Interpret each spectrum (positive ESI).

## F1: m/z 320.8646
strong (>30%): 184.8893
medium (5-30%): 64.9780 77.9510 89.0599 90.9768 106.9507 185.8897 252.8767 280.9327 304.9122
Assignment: Reads as inorganic or metal-containing ion. Estimated probability 0.80. Retention time: 368 s.

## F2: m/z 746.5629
strong (>30%): 89.0598 [C4H9O2+] 133.0863 [C6H13O3+]
medium (5-30%): 87.0441 [C4H7O2+] 177.1124 [C8H17O4+]
weak (<5%): 90.0631 91.8922 178.1162 310.0334 483.2848 547.3354
Assignment: Likely formula C37H76O13 ([M+NH4]+, ion C37H80NO13+). Likely class: Organooxygen compounds. Estimated probability 0.87. Retention time: 367 s.
Chance of each structure for C37H76O13 [M+NH4]+: 0.46 CCCCCCCCCCCCCOCCOCCOCCOCCOCCOCCOCCOCCOCCOCCOCCOCCO; 0.04 CC(C)CCCCCCCCCCOCCOCCOCCOCCOCCOCCOCCOCCOCCOCCOCCOCCO; 0.50 something else

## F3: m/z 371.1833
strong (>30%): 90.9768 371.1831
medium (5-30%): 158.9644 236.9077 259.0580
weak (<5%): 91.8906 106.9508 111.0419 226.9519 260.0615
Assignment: Ion formula C20H28NaO5+; adduct and structure open. Another ion of the same compound would help confirm this. Much of the strong signal is not assigned to this ion. Retention time: 364 s.

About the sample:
Organism or sample type: Homo sapiens
Mass spectrometer: Q Exactive
Study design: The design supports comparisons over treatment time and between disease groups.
Preparation in this study: Stool extracts analysed by LC-MS/MS on a Q Exactive with data-dependent acquisition.
Clinical group: inflammatory bowel disease
Material: feces
Time: week 2
Data set: Untargeted Metabolomics Samples UCSD
MassIVE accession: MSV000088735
